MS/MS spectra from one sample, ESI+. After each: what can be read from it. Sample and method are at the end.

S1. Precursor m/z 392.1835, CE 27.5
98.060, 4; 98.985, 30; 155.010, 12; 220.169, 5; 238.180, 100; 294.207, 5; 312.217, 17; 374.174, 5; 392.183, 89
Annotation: Candidate ion formulas, none certain: C17H31NO7P+ 0.67. If right, neutral C17H30NO7P, [M+H]+. Assuming C17H31NO7P+: fragments: 374.174 C17H29NO6P+, 312.217 C17H30NO4+, 294.207 C17H28NO3+, 238.180 C14H24NO2+, 220.169 C14H22NO+, 155.010 C3H8O5P+, 98.985 H4O4P+, 98.060 C5H8NO+. Neutral losses: HPO3 to 312.217.

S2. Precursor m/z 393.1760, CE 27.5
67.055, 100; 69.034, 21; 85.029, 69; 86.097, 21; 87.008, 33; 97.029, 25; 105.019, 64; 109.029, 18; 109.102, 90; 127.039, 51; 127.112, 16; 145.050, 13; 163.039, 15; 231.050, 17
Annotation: Small ions: 127.112 C8H15O+, 127.039 C6H7O3+, 109.102 C8H13+, 109.029 C6H5O2+, 105.019 C3H5O4+, 97.029 C5H5O2+, 87.008 C3H3O3+, 86.097 C5H12N+, 85.029 C4H5O2+. Commonly read as 86.097 (leucine or isoleucine immonium), though other structures fit.

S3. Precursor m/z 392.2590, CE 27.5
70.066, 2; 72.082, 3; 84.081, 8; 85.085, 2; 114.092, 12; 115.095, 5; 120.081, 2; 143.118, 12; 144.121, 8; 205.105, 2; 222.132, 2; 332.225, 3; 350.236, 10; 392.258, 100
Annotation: Candidate ion formulas, none certain: C18H38N3O4S+ 0.32. Small ions: 143.118 C7H15N2O+, 120.081 C8H10N+, 114.092 C6H12NO+, 84.081 C5H10N+, 70.066 C4H8N+. Commonly read as 120.081 (phenylalanine immonium), 84.081 (lysine or pipecolate immonium), though other structures fit.

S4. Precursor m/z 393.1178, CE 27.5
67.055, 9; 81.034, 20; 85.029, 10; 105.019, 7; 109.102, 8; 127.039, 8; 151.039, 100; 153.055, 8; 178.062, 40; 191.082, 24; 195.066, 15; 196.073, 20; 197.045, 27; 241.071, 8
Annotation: C19H21O9+; most likely C19H20O9 as [M+H]+. No structure assigned.
Candidates for C19H20O9 [M+H]+, with the chance of each: 18% COc1cc(C(=O)C(CO)Oc2c(OC)cc(C(=O)O)cc2OC)ccc1O (in silico) | 82% not listed
Peak assignments: 241.071 C11H13O6+ | 197.045 C9H9O5+ | 196.073 C10H12O4+• | 195.066 C10H11O4+ | 178.062 C10H10O3+• | 153.055 C8H9O3+ | 151.039 C8H7O3+ | 127.039 C6H7O3+ | 109.102 C8H13+ | 105.019 C3H5O4+ | 85.029 C4H5O2+ | 81.034 C5H5O+ | 67.055 C5H7+

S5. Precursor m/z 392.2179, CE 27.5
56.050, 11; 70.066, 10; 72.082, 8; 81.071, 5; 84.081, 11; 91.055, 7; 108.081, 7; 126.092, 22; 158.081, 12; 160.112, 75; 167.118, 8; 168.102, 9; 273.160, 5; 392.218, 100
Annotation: Candidate ion formulas, none certain: C20H30N3O5+ 0.37. Small ions: 160.112 C11H14N+, 158.081 C7H12NO3+, 126.092 C7H12NO+, 108.081 C7H10N+, 91.055 C7H7+, 84.081 C5H10N+.

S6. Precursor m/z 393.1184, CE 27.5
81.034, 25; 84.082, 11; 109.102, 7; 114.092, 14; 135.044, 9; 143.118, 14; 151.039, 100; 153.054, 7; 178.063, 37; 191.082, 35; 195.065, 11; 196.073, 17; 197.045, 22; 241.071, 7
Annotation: Small ions: 153.054 C8H9O3+, 143.118 C7H15N2O+, 114.092 C6H12NO+, 109.102 C8H13+.

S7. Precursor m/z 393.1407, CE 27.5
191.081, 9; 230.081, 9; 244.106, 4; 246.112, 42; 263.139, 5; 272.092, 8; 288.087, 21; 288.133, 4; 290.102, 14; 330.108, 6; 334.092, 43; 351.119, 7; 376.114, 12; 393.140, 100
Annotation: C17H21N4O7+; most likely C17H20N4O7 as [M+H]+. No structure assigned.
Peak assignments: 393.140 precursor | 376.114 C17H18N3O7+ (NH3 lost) | 351.119 C16H19N2O7+ (CH2N2 lost) | 334.092 C16H16NO7+ (CH5N3 lost) | 330.108 C16H16N3O5+ (CH5NO2 lost) | 290.102 C15H16NO5+ | 288.087 C15H14NO5+ | 272.092 C15H14NO4+ | 263.139 C14H19N2O3+ | 246.112 C14H16NO3+ | 230.081 C13H12NO3+ | 191.081 C10H11N2O2+

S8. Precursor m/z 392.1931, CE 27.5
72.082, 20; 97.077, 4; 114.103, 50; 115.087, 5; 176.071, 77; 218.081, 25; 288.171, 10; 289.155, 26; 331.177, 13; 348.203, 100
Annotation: Tentative composition C18H26N5O5+.
Candidates for C18H25N5O5 [M+H]+, with the chance of each: 36% Estatin A, N=C(N)NCCCCNC(=O)C(Cc1ccccc1)NC(=O)C1OC1C(=O)O | 64% not listed
Peak assignments: 348.203 C17H26N5O3+ (CO2 lost) | 331.177 C17H23N4O3+ (CH3NO2 lost) | 289.155 C16H21N2O3+ | 288.171 C16H22N3O2+ | 218.081 C12H12NO3+ | 176.071 C10H10NO2+ | 115.087 C5H11N2O+ | 114.103 C5H12N3+ | 97.077 C5H9N2+ | 72.082 C4H10N+

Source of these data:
Source given for the study: Selaginella moellendorffii
Instrument: Q Exactive
Dataset: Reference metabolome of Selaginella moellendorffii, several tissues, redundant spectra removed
